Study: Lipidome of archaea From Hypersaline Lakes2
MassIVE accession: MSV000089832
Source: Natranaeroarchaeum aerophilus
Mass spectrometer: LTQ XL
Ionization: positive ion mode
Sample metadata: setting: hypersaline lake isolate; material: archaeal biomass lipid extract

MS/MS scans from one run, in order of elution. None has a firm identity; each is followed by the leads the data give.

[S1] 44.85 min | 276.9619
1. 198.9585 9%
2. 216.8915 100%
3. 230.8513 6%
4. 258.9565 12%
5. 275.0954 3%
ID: Reads as inorganic or metal-containing ion.

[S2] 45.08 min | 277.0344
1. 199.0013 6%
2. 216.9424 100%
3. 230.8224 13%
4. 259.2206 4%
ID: Reads as inorganic or metal-containing ion.

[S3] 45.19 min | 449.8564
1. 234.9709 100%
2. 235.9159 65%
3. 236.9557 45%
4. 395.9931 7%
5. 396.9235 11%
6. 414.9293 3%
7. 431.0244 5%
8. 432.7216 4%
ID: Reads as inorganic or metal-containing ion.

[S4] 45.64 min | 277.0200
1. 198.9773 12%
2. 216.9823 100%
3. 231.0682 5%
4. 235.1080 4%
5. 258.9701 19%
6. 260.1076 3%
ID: Reads as inorganic or metal-containing ion.

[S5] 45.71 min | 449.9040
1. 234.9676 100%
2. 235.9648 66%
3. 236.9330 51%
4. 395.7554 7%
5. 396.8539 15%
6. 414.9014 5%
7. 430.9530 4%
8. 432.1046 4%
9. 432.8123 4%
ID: Reads as inorganic or metal-containing ion.

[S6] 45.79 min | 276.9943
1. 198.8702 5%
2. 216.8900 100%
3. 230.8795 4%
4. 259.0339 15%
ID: Reads as inorganic or metal-containing ion.

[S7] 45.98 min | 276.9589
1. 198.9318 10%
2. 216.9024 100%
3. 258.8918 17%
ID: Reads as inorganic or metal-containing ion.

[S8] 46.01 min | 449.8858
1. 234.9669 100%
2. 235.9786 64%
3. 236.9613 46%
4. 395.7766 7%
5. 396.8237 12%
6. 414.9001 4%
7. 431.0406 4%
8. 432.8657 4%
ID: Reads as inorganic or metal-containing ion.

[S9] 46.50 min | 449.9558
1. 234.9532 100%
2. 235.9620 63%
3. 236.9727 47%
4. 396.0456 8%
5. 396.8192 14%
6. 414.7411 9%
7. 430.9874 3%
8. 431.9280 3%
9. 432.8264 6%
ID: Reads as inorganic or metal-containing ion.

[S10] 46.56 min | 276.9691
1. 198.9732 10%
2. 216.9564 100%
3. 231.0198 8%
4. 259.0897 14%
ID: Reads as inorganic or metal-containing ion.

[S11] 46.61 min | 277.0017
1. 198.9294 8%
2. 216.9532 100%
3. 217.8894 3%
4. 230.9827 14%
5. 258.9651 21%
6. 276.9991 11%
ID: Reads as inorganic or metal-containing ion.

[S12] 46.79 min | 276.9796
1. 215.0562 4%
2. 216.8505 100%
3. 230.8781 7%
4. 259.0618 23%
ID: Reads as inorganic or metal-containing ion.

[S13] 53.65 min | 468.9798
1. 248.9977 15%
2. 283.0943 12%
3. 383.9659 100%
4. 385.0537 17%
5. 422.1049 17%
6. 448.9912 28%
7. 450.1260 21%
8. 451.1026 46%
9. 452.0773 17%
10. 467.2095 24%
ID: Best ion formula, uncertain: C9H16N2O14P3+. Much of the strong signal is not assigned to this ion.
